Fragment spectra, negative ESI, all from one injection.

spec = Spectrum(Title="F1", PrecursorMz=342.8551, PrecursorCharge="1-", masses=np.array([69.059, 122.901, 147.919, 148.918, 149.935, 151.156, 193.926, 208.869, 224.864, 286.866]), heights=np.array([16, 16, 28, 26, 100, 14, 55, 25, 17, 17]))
Reads as inorganic or metal-containing ion. (p = 0.80). Observed at 275 s. CE 21.5.

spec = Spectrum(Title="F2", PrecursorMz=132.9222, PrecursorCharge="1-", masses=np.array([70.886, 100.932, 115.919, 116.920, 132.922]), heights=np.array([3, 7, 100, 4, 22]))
Reads as inorganic or metal-containing ion. This scan alone may not settle the call. (p = 0.78). Observed at 277 s. CE 21.5.

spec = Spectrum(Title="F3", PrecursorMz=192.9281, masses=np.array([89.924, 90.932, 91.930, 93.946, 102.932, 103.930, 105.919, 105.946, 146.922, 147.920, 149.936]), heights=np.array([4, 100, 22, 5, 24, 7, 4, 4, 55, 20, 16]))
Reads as inorganic or metal-containing ion. (p = 0.80). Observed at 279 s. CE 21.5.

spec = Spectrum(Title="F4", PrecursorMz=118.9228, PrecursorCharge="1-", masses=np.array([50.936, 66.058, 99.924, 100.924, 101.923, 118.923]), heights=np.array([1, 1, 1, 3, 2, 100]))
Reads as inorganic or metal-containing ion. (p = 0.65). Observed at 279 s. CE 21.5.

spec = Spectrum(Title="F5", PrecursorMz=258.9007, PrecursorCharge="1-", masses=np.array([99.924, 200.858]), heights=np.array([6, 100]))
Reads as inorganic or metal-containing ion. This scan alone may not settle the call. (p = 0.78). Observed at 271 s. CE 21.5.

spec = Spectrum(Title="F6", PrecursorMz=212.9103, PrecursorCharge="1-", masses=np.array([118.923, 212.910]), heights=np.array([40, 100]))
Reads as inorganic or metal-containing ion. (p = 0.80). Observed at 279 s. CE 21.5.

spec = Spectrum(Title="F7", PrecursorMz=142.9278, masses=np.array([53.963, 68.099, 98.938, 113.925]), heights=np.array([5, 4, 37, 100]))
Reads as inorganic or metal-containing ion. (p = 0.65). Observed at 279 s. CE 21.5.

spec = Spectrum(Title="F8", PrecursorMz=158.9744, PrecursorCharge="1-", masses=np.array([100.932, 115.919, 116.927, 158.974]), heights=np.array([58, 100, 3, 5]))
Reads as inorganic or metal-containing ion. (p = 0.80). Observed at 277 s. CE 21.5.

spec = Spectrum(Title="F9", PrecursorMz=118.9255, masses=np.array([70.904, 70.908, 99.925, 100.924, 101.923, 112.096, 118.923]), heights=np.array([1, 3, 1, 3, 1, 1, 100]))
Reads as inorganic or metal-containing ion. (p = 0.80). Observed at 274 s. CE 21.5.

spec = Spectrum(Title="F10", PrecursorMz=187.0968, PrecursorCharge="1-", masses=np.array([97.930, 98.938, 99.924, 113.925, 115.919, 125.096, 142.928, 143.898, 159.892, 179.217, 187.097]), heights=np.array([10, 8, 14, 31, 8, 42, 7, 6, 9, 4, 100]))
Reads as inorganic or metal-containing ion. This scan alone may not settle the call. (p = 0.78). Observed at 278 s. CE 21.5.

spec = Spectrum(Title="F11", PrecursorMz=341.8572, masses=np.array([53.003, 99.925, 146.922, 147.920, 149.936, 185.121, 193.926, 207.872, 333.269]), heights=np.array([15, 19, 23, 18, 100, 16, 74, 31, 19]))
Reads as inorganic or metal-containing ion. (p = 0.80). Observed at 277 s. CE 21.5.

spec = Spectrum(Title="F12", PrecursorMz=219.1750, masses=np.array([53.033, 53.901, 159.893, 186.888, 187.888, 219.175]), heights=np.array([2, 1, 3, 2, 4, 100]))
Reads as inorganic or metal-containing ion. This scan alone may not settle the call. (p = 0.78). Observed at 273 s. CE 21.5.

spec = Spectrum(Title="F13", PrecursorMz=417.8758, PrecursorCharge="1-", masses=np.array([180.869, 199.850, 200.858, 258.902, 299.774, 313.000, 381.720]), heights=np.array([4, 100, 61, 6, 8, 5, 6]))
Reads as inorganic or metal-containing ion. (p = 0.80). Observed at 276 s. CE 21.5.

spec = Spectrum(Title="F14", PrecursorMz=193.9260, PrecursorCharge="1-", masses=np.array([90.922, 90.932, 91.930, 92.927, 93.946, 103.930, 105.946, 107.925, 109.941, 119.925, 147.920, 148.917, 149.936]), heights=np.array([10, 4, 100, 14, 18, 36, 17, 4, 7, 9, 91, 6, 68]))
Reads as inorganic or metal-containing ion. (p = 0.80). Observed at 278 s. CE 21.5.

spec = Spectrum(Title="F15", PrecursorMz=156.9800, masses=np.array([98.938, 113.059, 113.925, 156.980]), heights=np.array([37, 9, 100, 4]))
Reads as inorganic or metal-containing ion. (p = 0.80). Observed at 273 s. CE 21.5.

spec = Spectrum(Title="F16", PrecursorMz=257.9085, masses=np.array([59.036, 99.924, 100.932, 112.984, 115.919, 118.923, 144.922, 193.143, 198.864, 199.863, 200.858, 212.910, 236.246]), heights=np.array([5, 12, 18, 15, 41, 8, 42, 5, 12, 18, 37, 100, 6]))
Reads as inorganic or metal-containing ion. (p = 0.80). Observed at 272 s. CE 21.5.

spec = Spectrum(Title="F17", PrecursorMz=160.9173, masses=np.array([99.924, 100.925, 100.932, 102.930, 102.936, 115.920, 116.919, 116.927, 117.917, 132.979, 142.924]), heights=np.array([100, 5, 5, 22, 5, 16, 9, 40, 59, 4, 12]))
Reads as inorganic or metal-containing ion. (p = 0.80) The spectrum may be mixed. Observed at 271 s. CE 21.5.

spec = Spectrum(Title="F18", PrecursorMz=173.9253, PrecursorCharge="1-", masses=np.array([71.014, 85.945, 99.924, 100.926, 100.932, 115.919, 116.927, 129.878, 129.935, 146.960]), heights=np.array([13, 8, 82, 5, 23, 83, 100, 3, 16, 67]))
Reads as inorganic or metal-containing ion. (p = 0.80). Observed at 271 s. CE 21.5.

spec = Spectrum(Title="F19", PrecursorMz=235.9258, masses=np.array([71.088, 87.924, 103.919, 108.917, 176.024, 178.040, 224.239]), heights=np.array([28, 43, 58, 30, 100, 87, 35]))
Reads as inorganic or metal-containing ion. This scan alone may not settle the call. (p = 0.78). Observed at 276 s. CE 21.5.

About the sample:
Organism or sample type: Solanum lycopersicum
Mass spectrometer: Thermo Q Exactive Plus Orbitrap
Preparation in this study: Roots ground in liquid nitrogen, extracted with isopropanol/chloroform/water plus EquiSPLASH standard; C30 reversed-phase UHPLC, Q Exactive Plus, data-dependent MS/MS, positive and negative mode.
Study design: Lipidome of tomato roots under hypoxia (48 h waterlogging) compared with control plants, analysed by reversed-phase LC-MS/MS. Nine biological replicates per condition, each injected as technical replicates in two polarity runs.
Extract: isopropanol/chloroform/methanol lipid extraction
Treatment: hypoxia (48 h waterlogging)
Method: C30 reversed phase, negative mode
Material: roots
Strain: Moneymaker
Data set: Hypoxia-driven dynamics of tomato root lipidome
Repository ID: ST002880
